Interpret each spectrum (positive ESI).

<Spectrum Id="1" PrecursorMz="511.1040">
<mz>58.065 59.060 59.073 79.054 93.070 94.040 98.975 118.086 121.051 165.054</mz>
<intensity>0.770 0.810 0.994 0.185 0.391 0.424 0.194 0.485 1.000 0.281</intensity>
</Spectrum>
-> Low-mass fragments fit 118.086 C5H12NO2+, 94.040 C4H4N3+, 93.070 C7H9+, 79.054 C6H7+, 59.060 C2H7N2+, 58.065 C3H8N+. Formula: undetermined. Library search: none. RT 3.0 min.

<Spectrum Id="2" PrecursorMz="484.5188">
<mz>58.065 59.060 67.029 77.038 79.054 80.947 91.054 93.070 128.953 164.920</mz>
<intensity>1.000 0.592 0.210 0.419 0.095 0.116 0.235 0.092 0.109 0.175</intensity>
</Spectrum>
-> Low-mass fragments fit 93.070 C7H9+, 91.054 C7H7+, 79.054 C6H7+, 77.038 C6H5+, 67.029 C3H3N2+, 59.060 C2H7N2+, 58.065 C3H8N+. Formula candidates: C30H66N3O+, score 0.20. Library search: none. RT 3.0 min.

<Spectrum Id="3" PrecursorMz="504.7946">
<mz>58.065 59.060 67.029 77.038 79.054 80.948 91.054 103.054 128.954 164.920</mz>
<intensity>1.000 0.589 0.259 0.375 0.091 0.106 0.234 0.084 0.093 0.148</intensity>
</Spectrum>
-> Low-mass fragments fit 103.054 C8H7+, 91.054 C7H7+, 79.054 C6H7+, 77.038 C6H5+, 67.029 C3H3N2+, 59.060 C2H7N2+, 58.065 C3H8N+. Formula: undetermined. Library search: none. RT 3.0 min.

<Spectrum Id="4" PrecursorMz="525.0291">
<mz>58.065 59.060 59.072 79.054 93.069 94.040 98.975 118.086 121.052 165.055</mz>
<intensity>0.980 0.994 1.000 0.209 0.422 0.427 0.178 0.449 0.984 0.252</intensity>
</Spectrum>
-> Low-mass fragments fit 118.086 C5H12NO2+, 94.040 C4H4N3+, 79.054 C6H7+, 59.060 C2H7N2+, 58.065 C3H8N+. Formula: undetermined. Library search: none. RT 3.0 min.

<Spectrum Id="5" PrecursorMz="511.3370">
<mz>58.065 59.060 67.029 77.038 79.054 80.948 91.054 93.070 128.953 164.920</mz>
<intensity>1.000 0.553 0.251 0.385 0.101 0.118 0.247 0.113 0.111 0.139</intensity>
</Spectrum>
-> Formula candidates: C27H47N2O7+, score 0.61. If C27H47N2O7+: assigned ions: 93.070 C7H9+, 91.054 C7H7+, 79.054 C6H7+, 77.038 C6H5+, 67.029 C3H3N2+, 59.060 C2H7N2+, 58.065 C3H8N+. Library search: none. RT 3.0 min.

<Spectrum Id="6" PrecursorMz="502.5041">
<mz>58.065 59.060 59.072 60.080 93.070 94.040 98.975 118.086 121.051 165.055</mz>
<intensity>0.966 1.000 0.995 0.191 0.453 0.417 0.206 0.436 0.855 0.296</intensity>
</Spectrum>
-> Low-mass fragments fit 118.086 C5H12NO2+, 94.040 C4H4N3+, 93.070 C7H9+, 60.080 C3H10N+, 59.060 C2H7N2+, 58.065 C3H8N+. Formula: undetermined. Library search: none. RT 3.0 min.

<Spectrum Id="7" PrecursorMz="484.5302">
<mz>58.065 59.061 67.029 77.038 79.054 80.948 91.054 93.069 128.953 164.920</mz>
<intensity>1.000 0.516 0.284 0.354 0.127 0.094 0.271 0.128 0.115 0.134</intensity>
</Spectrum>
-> Low-mass fragments fit 91.054 C7H7+, 79.054 C6H7+, 77.038 C6H5+, 67.029 C3H3N2+, 59.061 C2H7N2+, 58.065 C3H8N+. Formula candidates: C29H66N5+, score 0.10. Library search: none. RT 3.0 min.

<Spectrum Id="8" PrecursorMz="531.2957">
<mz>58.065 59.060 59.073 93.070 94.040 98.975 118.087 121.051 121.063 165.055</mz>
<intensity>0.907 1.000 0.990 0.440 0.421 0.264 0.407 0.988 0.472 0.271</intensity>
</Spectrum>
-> Low-mass fragments fit 118.087 C5H12NO2+, 94.040 C4H4N3+, 93.070 C7H9+, 59.060 C2H7N2+, 58.065 C3H8N+. Formula candidates: C31H39N4O4+, score 0.10. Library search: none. RT 3.0 min.

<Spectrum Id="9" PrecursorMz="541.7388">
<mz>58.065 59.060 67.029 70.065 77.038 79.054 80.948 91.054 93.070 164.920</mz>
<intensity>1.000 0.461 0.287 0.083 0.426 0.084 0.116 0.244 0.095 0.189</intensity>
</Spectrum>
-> Low-mass fragments fit 93.070 C7H9+, 91.054 C7H7+, 79.054 C6H7+, 77.038 C6H5+, 70.065 C4H8N+, 67.029 C3H3N2+, 59.060 C2H7N2+, 58.065 C3H8N+. Formula: undetermined. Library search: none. RT 3.0 min.

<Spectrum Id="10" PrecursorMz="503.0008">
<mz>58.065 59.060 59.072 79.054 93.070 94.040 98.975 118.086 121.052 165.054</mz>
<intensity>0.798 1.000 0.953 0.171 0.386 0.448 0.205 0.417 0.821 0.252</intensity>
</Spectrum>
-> Low-mass fragments fit 118.086 C5H12NO2+, 94.040 C4H4N3+, 93.070 C7H9+, 79.054 C6H7+, 59.060 C2H7N2+, 58.065 C3H8N+. Formula: undetermined. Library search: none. RT 3.1 min.

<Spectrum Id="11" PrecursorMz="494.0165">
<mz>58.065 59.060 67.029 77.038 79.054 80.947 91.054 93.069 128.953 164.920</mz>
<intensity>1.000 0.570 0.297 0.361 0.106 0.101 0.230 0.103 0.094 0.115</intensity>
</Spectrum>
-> Low-mass fragments fit 91.054 C7H7+, 77.038 C6H5+, 67.029 C3H3N2+, 59.060 C2H7N2+, 58.065 C3H8N+. Formula: undetermined. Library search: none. RT 3.1 min.

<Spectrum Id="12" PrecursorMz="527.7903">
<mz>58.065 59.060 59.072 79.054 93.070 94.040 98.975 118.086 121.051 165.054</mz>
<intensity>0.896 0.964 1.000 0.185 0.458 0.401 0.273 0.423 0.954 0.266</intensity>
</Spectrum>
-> Low-mass fragments fit 118.086 C5H12NO2+, 94.040 C4H4N3+, 93.070 C7H9+, 79.054 C6H7+, 59.060 C2H7N2+, 58.065 C3H8N+. Formula: undetermined. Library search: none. RT 3.1 min.

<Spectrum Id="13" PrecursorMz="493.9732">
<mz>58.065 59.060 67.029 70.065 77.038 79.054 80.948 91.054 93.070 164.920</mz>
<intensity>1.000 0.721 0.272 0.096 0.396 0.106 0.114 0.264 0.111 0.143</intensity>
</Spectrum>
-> Low-mass fragments fit 93.070 C7H9+, 91.054 C7H7+, 79.054 C6H7+, 77.038 C6H5+, 70.065 C4H8N+, 67.029 C3H3N2+, 59.060 C2H7N2+, 58.065 C3H8N+. Formula: undetermined. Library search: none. RT 3.1 min.

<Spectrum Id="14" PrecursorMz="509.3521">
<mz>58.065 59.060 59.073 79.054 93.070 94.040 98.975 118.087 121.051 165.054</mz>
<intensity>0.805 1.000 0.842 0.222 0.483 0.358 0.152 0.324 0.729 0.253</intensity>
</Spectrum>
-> Low-mass fragments fit 118.087 C5H12NO2+, 94.040 C4H4N3+, 93.070 C7H9+, 79.054 C6H7+, 59.060 C2H7N2+, 58.065 C3H8N+. Formula: undetermined. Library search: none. RT 3.1 min.

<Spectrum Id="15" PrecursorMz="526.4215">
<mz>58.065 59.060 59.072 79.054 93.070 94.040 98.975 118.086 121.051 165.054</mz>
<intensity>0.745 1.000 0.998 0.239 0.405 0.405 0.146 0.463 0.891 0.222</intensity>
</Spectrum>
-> Low-mass fragments fit 118.086 C5H12NO2+, 94.040 C4H4N3+, 93.070 C7H9+, 79.054 C6H7+, 59.060 C2H7N2+, 58.065 C3H8N+. Formula: undetermined. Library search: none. RT 3.2 min.

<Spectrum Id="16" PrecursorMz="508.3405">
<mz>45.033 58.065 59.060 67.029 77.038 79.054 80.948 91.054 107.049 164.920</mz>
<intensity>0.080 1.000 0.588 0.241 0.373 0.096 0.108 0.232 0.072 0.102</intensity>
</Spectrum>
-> Low-mass fragments fit 107.049 C7H7O+, 91.054 C7H7+, 79.054 C6H7+, 77.038 C6H5+, 67.029 C3H3N2+, 59.060 C2H7N2+, 58.065 C3H8N+, 45.033 C2H5O+. Formula: undetermined. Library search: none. RT 3.2 min.

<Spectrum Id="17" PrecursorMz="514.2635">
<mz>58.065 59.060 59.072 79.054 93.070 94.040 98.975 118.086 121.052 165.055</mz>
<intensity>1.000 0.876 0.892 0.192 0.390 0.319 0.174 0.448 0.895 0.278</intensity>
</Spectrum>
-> Low-mass fragments fit 118.086 C5H12NO2+, 94.040 C4H4N3+, 93.070 C7H9+, 79.054 C6H7+, 59.060 C2H7N2+, 58.065 C3H8N+. Formula: undetermined. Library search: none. RT 3.2 min.

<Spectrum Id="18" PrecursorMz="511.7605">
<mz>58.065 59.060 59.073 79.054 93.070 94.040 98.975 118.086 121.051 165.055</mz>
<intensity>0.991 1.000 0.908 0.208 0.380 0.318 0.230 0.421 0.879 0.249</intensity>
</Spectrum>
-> Low-mass fragments fit 118.086 C5H12NO2+, 94.040 C4H4N3+, 93.070 C7H9+, 79.054 C6H7+, 59.060 C2H7N2+, 58.065 C3H8N+. Formula: undetermined. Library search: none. RT 3.2 min.

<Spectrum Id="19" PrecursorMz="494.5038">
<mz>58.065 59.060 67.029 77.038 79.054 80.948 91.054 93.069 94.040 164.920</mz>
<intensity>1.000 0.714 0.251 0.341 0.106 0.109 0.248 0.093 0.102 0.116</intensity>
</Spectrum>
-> Low-mass fragments fit 94.040 C4H4N3+, 91.054 C7H7+, 79.054 C6H7+, 77.038 C6H5+, 67.029 C3H3N2+, 59.060 C2H7N2+, 58.065 C3H8N+. Formula candidates: C31H64N3O+, score 0.39. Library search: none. RT 3.2 min.

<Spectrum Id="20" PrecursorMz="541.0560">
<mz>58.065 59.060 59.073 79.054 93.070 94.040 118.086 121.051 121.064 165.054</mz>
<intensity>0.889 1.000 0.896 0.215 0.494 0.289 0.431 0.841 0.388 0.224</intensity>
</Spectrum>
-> Low-mass fragments fit 118.086 C5H12NO2+, 93.070 C7H9+, 79.054 C6H7+, 59.060 C2H7N2+, 58.065 C3H8N+. Formula: undetermined. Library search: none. RT 3.2 min.

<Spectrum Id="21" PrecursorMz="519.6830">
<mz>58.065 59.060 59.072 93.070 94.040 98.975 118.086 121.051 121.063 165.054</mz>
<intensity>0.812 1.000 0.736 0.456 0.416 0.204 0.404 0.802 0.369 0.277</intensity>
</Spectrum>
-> Low-mass fragments fit 118.086 C5H12NO2+, 94.040 C4H4N3+, 93.070 C7H9+, 59.060 C2H7N2+, 58.065 C3H8N+. Formula: undetermined. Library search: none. RT 3.3 min.

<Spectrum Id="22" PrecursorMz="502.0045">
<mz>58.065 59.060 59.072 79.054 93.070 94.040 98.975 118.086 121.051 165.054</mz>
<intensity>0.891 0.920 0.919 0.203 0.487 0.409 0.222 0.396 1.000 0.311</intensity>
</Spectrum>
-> Low-mass fragments fit 118.086 C5H12NO2+, 93.070 C7H9+, 79.054 C6H7+, 59.060 C2H7N2+, 58.065 C3H8N+. Formula: undetermined. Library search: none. RT 3.3 min.

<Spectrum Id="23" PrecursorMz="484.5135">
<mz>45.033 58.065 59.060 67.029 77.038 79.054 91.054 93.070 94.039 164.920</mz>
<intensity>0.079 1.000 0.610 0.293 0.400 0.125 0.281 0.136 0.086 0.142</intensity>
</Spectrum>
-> Low-mass fragments fit 93.070 C7H9+, 91.054 C7H7+, 79.054 C6H7+, 77.038 C6H5+, 67.029 C3H3N2+, 59.060 C2H7N2+, 58.065 C3H8N+. Formula: undetermined. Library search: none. RT 3.3 min.

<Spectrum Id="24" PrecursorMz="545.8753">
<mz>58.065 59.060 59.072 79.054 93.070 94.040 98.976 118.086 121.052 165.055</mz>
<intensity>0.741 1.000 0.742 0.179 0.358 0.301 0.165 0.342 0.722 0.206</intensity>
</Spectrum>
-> Low-mass fragments fit 118.086 C5H12NO2+, 94.040 C4H4N3+, 93.070 C7H9+, 79.054 C6H7+, 59.060 C2H7N2+, 58.065 C3H8N+. Formula: undetermined. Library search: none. RT 3.3 min.

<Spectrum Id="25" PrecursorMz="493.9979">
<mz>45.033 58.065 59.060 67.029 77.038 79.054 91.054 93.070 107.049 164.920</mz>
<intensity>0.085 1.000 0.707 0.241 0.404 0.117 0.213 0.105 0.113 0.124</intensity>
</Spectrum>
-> Low-mass fragments fit 107.049 C7H7O+, 93.070 C7H9+, 91.054 C7H7+, 79.054 C6H7+, 77.038 C6H5+, 59.060 C2H7N2+, 58.065 C3H8N+, 45.033 C2H5O+. Formula: undetermined. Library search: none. RT 3.3 min.

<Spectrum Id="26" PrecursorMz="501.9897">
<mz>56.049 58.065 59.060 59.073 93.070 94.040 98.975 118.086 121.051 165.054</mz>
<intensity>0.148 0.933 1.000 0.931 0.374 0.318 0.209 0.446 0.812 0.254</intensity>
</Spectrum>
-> Low-mass fragments fit 118.086 C5H12NO2+, 94.040 C4H4N3+, 93.070 C7H9+, 59.060 C2H7N2+, 58.065 C3H8N+. Formula: undetermined. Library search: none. RT 3.3 min.

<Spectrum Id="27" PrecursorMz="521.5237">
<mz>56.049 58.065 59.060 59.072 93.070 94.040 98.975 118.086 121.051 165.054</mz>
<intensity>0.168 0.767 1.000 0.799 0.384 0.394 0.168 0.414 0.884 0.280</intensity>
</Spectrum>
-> Low-mass fragments fit 118.086 C5H12NO2+, 94.040 C4H4N3+, 93.070 C7H9+, 59.060 C2H7N2+, 58.065 C3H8N+, 56.049 C3H6N+. Formula: undetermined. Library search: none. RT 3.3 min.

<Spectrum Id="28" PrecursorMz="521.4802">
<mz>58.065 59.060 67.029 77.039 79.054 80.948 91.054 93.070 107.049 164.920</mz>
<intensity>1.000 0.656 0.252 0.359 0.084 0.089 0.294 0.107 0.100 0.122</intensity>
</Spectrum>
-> Low-mass fragments fit 107.049 C7H7O+, 93.070 C7H9+, 91.054 C7H7+, 79.054 C6H7+, 77.039 C6H5+, 59.060 C2H7N2+, 58.065 C3H8N+. Formula: undetermined. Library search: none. RT 3.3 min.

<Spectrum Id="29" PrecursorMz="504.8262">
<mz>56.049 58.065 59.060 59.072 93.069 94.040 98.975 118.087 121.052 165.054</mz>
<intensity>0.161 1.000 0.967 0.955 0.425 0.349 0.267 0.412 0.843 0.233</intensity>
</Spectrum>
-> Low-mass fragments fit 118.087 C5H12NO2+, 94.040 C4H4N3+, 59.060 C2H7N2+, 58.065 C3H8N+, 56.049 C3H6N+. Formula: undetermined. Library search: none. RT 3.3 min.

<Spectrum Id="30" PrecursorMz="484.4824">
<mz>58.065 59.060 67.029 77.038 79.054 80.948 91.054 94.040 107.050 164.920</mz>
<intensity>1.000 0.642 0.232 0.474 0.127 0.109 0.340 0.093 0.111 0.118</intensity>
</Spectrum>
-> Low-mass fragments fit 94.040 C4H4N3+, 91.054 C7H7+, 79.054 C6H7+, 77.038 C6H5+, 67.029 C3H3N2+, 59.060 C2H7N2+, 58.065 C3H8N+. Formula candidates: C29H62N3O2+, score 0.18. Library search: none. RT 3.4 min.

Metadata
Study organism: Water
Preparation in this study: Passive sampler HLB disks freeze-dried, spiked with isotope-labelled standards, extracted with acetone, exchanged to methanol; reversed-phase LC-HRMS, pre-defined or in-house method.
Material: river water passive sampler extract
Method: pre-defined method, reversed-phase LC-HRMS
